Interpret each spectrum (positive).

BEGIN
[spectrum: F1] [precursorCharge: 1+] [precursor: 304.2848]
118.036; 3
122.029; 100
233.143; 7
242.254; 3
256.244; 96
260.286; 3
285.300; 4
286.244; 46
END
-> Tentative composition C17H38NO3+. A better scan would help confirm this. Much of the strong signal is not assigned to this ion. RT 14.1 min.

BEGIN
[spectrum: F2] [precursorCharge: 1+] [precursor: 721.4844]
121.065; 15 <C8H9O+>
131.070; 10 <C6H11O3+>
133.086; 100 <C6H13O3+>
147.080; 12 <C10H11O+>
149.096; 5 <C10H13O+>
163.111; 4
165.091; 22 <C10H13O2+>
175.096; 9 <C8H15O4+>
177.112; 23 <C8H17O4+>
191.107; 5 <C12H15O2+>
193.122; 4 <C12H17O2+>
209.116; 8
247.205; 43 <C17H27O+>
273.222; 7 <C19H29O+>
289.252; 5 <C20H33O+>
291.231; 77 <C19H31O2+>
317.242; 3
335.255; 6 <C16H35N2O5+>
END
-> C36H69N2O12+; most likely C36H65NO12 as [M+NH4]+. No structure assigned. RT 14.1 min.

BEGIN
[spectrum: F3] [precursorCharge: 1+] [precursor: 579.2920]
214.249; 17
266.017; 21
301.142; 100 <C16H22NaO4+>
384.738; 17
387.249; 15 <C22H36NaO4+>
446.525; 19
479.314; 18
514.117; 16
END
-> Tentative composition C32H44NaO8+. RT 14.2 min.

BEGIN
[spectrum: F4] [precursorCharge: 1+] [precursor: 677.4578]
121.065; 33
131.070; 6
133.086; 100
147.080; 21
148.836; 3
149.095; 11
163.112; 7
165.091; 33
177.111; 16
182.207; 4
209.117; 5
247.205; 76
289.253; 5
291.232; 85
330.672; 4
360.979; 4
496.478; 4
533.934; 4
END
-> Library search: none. Formula candidates: C34H65N2O11+ 0.32; C37H66NaO9+ 0.14. Low-mass fragments fit 163.112 C11H15O+, 131.070 C6H11O3+, 121.065 C8H9O+. RT 14.2 min.

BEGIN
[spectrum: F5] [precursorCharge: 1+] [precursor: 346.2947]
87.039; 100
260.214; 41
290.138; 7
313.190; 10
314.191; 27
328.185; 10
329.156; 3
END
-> Tentative composition C19H40NO4+. A better scan would help confirm this. Much of the strong signal is not assigned to this ion. RT 14.2 min.

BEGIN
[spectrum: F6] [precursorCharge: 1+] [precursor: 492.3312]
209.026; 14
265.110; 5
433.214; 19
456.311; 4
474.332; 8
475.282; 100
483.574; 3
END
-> Composition C28H46NO6+; not identified further. A better scan would help confirm this. Much of the strong signal is not assigned to this ion. RT 14.3 min.

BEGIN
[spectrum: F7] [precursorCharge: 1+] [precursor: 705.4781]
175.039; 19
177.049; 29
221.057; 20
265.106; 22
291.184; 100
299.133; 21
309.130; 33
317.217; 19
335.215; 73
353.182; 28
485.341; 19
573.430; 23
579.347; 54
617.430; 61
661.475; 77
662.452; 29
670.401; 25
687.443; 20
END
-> Tentative composition C37H69O12+. A better scan would help confirm this. Much of the strong signal is not assigned to this ion. RT 14.3 min.

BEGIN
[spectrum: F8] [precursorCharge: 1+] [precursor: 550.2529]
163.953; 6
409.231; 16
461.184; 3
504.250; 8 <C25H40NNaO6P+ (loss of CH2O2)>
507.211; 100 <C24H37NaO8P+ (loss of C2H5N)>
507.864; 4
END
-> C26H42NNaO8P+; most likely C26H42NO8P as [M+Na]+. No structure assigned. Another ion of the same compound would help confirm this. RT 14.4 min.

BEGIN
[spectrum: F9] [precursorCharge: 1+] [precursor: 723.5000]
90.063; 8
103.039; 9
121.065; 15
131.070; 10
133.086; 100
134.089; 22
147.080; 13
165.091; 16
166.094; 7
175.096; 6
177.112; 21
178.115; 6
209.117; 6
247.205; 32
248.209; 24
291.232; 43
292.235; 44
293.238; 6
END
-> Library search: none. Formula: undetermined. Low-mass fragments fit 133.086 C6H13O3+, 131.070 C6H11O3+, 121.065 C8H9O+, 103.039 C4H7O3+. RT 14.4 min.

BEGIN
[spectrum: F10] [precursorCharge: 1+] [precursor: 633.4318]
121.065; 20 <C8H9O+>
131.070; 7 <C6H11O3+>
133.086; 100 <C6H13O3+>
147.080; 9 <C10H11O+>
165.091; 34 <C10H13O2+>
175.096; 5 <C8H15O4+>
177.112; 28 <C8H17O4+>
191.106; 7 <C12H15O2+>
209.117; 17 <C12H17O3+>
219.102; 5 <C13H15O3+>
221.139; 6 <C10H21O5+>
247.205; 33 <C17H27O+>
273.221; 7 <C19H29O+>
291.232; 79 <C19H31O2+>
335.258; 11 <C21H35O3+>
359.206; 4
447.259; 12 <C22H39O9+>
573.404; 9
END
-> Tentative composition C32H61N2O10+. RT 14.4 min.
Structure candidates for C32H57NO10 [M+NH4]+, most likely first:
CCCCCCCCCc1ccc(OCCOCCOCCOCCOCCOCCOCCOCCOC(N)=O)cc1 (in silico): 18%
none of these: 82%

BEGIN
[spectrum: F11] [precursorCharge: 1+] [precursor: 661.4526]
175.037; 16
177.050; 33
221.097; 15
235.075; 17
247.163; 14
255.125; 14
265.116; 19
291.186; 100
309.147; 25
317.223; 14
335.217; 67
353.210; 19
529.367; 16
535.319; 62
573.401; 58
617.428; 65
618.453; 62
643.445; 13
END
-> Tentative composition C35H65O11+. A better scan would help confirm this. Much of the strong signal is not assigned to this ion. RT 14.4 min.

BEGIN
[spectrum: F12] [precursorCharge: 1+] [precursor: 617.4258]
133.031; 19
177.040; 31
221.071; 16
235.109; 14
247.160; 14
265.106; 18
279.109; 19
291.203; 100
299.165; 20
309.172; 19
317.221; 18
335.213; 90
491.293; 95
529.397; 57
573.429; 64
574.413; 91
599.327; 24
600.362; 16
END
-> Composition C33H61O10+; not identified further. A better scan would help confirm this. Much of the strong signal is not assigned to this ion. RT 14.5 min.

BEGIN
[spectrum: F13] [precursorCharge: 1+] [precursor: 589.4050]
121.065; 27 <C8H9O+>
131.071; 5 <C6H11O3+>
133.086; 100 <C6H13O3+>
147.081; 9 <C10H11O+>
165.091; 49 <C10H13O2+>
167.108; 4
177.112; 27 <C8H17O4+>
191.106; 7 <C12H15O2+>
209.117; 32 <C12H17O3+>
221.139; 5 <C10H21O5+>
247.205; 30 <C17H27O+>
273.221; 4
291.232; 73 <C19H31O2+>
315.179; 6 <C16H27O6+>
335.257; 16 <C21H35O3+>
359.207; 5 <C18H31O7+>
403.233; 36 <C20H35O8+>
529.374; 16 <C29H53O8+ (loss of CH4N2O)>
END
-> C30H57N2O9+; most likely C30H53NO9 as [M+NH4]+. No structure assigned. RT 14.6 min.
Structure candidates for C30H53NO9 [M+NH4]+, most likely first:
CCCCCCCCCc1ccc(OCCOCCOCCOCCOCCOCCOCCOC(N)=O)cc1 (in silico): 11%
none of these: 89%

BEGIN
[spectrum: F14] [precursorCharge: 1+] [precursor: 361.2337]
101.060; 3
261.146; 97 <C14H22NaO3+>
315.229; 3
331.224; 5 <C19H32NaO3+ (loss of CH2O)>
333.240; 3
343.224; 12 <C20H32NaO3+ (loss of H2O)>
361.234; 100 <C20H34NaO4+ precursor>
END
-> Tentative composition C20H34NaO4+. Another ion of the same compound would help confirm this. RT 14.7 min.

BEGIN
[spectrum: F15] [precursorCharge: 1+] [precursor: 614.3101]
133.065; 52 <C9H9O+>
135.080; 95 <C9H11O+>
173.096; 48 <C12H13O+>
179.070; 3
191.107; 4 <C12H15O2+>
219.101; 20 <C13H15O3+>
227.200; 4
267.138; 8 <C18H19O2+>
285.148; 100 <C18H21O3+>
313.143; 7 <C19H21O4+>
325.180; 17 <C21H25O3+>
353.174; 3
417.206; 6 <C27H29O4+>
419.221; 12 <C27H31O4+>
457.238; 4 <C30H33O4+>
597.285; 29 <C37H41O7+ (loss of NH3)>
END
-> [M+NH4]+ of C37H40O7; a weak lead is CC(C)(c1ccc(OCC(O)COc2ccc(Cc3ccc(OCC4CO4)cc3)cc2)cc1)c1ccc(OCC2CO2)cc1 or something close to it. RT 14.7 min.

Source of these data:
Organism: Homo sapiens
Acquired on: LTQ Orbitrap Velos
Preparation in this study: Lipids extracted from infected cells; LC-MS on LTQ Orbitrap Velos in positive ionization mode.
Material: cells
Time: 48 h post-infection
Strain: 2B4
Treatment: icSARS-CoV delta ORF6 mutant infection
Method: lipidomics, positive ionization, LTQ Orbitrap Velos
Dose: MOI 5
Study: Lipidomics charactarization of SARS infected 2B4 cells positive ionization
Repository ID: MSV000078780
